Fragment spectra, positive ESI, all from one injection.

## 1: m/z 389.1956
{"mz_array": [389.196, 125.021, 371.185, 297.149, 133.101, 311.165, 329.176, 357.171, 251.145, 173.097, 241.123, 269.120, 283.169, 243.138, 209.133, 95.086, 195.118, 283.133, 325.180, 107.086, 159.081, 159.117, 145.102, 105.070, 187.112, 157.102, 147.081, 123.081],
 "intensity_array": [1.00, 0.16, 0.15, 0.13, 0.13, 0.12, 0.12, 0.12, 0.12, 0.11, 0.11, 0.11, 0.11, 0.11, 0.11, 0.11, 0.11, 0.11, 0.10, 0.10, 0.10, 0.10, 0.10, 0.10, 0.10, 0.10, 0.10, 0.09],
 "label": ["precursor", "", "C22H27O5+", "C19H21O3+", "C10H13+", "C20H23O3+", "C20H25O4+", "C21H25O5+", "", "C12H13O+", "C16H17O2+", "", "C19H23O2+", "C16H19O2+", "C16H17+", "C7H11+", "C15H15+", "C18H19O3+", "C21H25O3+", "C8H11+", "C11H11O+", "C12H15+", "C11H13+", "C8H9+", "C13H15O+", "C12H13+", "C10H11O+", "C8H11O+"]}
Which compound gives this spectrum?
Tentative composition C22H29O6+. tR 8.3 min.

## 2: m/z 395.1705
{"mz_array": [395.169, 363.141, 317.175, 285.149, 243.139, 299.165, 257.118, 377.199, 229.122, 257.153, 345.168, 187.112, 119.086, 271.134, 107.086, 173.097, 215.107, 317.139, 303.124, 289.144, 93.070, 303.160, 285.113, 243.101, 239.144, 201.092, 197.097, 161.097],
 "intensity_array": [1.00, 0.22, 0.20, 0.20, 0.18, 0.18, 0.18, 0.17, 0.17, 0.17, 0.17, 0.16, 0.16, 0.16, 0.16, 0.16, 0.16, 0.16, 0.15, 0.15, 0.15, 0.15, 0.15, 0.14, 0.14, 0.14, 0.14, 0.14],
 "label": ["precursor", "", "C19H25O4+", "C18H21O3+", "C16H19O2+", "C19H23O3+", "C16H17O3+", "", "C15H17O2+", "C17H21O2+", "", "C13H15O+", "C9H11+", "C17H19O3+", "C8H11+", "C12H13O+", "C14H15O2+", "C18H21O5+", "C17H19O5+", "C17H21O4+", "C7H9+", "C18H23O4+", "C17H17O4+", "C15H15O3+", "C17H19O+", "C13H13O2+", "C14H13O+", "C11H13O+"]}
Identity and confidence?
Tentative composition C20H27O8+. tR 8.0 min.

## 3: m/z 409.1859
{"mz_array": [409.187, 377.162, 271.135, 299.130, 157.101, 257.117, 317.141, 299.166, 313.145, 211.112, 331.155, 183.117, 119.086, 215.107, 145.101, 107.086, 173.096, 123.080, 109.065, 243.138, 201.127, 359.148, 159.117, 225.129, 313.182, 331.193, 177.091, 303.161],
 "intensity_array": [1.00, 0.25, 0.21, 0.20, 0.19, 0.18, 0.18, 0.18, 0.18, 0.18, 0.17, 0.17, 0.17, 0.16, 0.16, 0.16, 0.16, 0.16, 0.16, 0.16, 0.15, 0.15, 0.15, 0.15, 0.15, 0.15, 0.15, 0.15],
 "label": ["precursor", "", "", "", "C12H13+", "C16H17O3+", "", "C19H23O3+", "", "C15H15O+", "C19H23O5+", "C14H15+", "C9H11+", "C14H15O2+", "C11H13+", "C8H11+", "C12H13O+", "C8H11O+", "C7H9O+", "C16H19O2+", "C14H17O+", "C20H23O6+", "C12H15+", "C16H17O+", "", "", "C11H13O2+", ""]}
What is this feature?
Tentative composition C21H29O8+. tR 8.3 min.

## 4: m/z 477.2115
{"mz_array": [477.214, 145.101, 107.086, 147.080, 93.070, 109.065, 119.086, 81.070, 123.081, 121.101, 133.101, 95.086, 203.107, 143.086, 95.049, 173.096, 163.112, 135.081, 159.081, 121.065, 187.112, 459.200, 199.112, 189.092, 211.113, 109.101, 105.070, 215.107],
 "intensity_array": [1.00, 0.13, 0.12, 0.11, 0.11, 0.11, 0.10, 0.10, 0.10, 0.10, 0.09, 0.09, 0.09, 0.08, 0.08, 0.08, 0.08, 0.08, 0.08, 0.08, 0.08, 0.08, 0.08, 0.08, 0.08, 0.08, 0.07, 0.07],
 "label": ["precursor", "C11H13+", "C8H11+", "C10H11O+", "C7H9+", "C7H9O+", "C9H11+", "C6H9+", "C8H11O+", "C9H13+", "C10H13+", "C7H11+", "C13H15O2+", "C11H11+", "C6H7O+", "C12H13O+", "C11H15O+", "C9H11O+", "C11H11O+", "C8H9O+", "C13H15O+", "C25H31O8+", "C14H15O+", "C12H13O2+", "C15H15O+", "C8H13+", "C8H9+", "C14H15O2+"]}
Best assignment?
Tentative composition C25H33O9+. This scan alone may not settle the call. tR 8.4 min.

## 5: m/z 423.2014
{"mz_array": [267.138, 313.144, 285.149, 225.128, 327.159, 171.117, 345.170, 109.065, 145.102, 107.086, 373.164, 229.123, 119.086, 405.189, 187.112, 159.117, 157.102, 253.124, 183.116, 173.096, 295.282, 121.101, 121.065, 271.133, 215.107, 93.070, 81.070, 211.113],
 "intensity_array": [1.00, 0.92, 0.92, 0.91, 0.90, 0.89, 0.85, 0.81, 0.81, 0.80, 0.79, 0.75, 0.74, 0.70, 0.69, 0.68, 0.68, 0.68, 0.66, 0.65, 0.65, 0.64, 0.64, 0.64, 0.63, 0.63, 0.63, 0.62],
 "label": ["", "C19H21O4+", "C18H21O3+", "C16H17O+", "C20H23O4+", "C13H15+", "C20H25O5+", "C7H9O+", "C11H13+", "C8H11+", "C21H25O6+", "C15H17O2+", "C9H11+", "", "C13H15O+", "C12H15+", "C12H13+", "", "", "C12H13O+", "", "C9H13+", "C8H9O+", "C17H19O3+", "C14H15O2+", "C7H9+", "C6H9+", ""]}
Best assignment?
Tentative composition C22H31O8+. tR 8.3 min.

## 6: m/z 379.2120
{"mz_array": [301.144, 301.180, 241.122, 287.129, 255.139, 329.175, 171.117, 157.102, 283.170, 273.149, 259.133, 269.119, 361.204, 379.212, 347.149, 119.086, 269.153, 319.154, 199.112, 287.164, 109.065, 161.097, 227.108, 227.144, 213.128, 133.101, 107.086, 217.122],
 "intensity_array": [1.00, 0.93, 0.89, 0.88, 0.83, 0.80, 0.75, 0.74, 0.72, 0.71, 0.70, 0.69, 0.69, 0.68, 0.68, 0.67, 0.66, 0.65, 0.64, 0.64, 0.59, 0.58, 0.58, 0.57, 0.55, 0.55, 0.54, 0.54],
 "label": ["C18H21O4+", "C19H25O3+", "", "", "", "C20H25O4+", "C13H15+", "C12H13+", "C19H23O2+", "C17H21O3+", "C16H19O3+", "", "", "precursor", "", "C9H11+", "", "C18H23O5+", "C14H15O+", "C18H23O3+", "C7H9O+", "C11H13O+", "", "C16H19O+", "C15H17O+", "C10H13+", "C8H11+", "C14H17O2+"]}
Annotation?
C21H31O6+; most likely C21H30O6 as [M+H]+. No structure assigned. tR 8.3 min.

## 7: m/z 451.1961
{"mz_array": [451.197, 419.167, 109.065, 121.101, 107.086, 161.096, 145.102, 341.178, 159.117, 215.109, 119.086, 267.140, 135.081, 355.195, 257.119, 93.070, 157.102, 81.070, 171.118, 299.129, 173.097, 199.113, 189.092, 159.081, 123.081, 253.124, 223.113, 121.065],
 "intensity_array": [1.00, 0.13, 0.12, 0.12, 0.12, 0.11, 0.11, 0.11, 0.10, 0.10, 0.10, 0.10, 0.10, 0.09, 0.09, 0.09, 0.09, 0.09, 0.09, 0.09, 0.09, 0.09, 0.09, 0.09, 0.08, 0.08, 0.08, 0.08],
 "label": ["precursor", "", "C7H9O+", "C9H13+", "C8H11+", "C11H13O+", "C11H13+", "", "C12H15+", "", "C9H11+", "", "C9H11O+", "", "", "C7H9+", "C12H13+", "C6H9+", "C13H15+", "C18H19O4+", "C12H13O+", "C14H15O+", "C12H13O2+", "C11H11O+", "C8H11O+", "", "", "C8H9O+"]}
Best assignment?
Tentative composition C23H31O9+. This scan alone may not settle the call. tR 8.1 min.

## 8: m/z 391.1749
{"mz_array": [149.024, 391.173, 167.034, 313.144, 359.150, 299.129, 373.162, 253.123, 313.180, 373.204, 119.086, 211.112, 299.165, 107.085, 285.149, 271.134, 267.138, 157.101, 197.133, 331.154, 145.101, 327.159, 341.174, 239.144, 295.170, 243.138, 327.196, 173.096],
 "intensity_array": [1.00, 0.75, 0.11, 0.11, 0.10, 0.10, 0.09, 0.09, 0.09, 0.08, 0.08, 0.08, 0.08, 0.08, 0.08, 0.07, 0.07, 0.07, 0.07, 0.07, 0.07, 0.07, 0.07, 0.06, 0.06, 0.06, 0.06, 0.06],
 "label": ["C8H5O3+", "precursor", "C8H7O4+", "C19H21O4+", "C20H23O6+", "C18H19O4+", "", "C17H17O2+", "C20H25O3+", "", "C9H11+", "C15H15O+", "C19H23O3+", "C8H11+", "C18H21O3+", "C17H19O3+", "C18H19O2+", "C12H13+", "C15H17+", "C19H23O5+", "C11H13+", "C20H23O4+", "", "C17H19O+", "C20H23O2+", "C16H19O2+", "", "C12H13O+"]}
What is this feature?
C21H27O7+; most likely C21H26O7 as [M+H]+. No structure assigned. tR 8.2 min.

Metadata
Source given for the study: environmental samples
Mass spectrometer: Q Exactive
Study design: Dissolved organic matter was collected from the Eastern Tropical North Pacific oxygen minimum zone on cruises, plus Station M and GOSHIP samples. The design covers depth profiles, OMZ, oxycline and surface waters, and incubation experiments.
Extract: solid phase extraction (PPL), methanol
Material: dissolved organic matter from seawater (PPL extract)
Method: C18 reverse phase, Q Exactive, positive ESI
Project: Lab ETNP 2017 and 2018
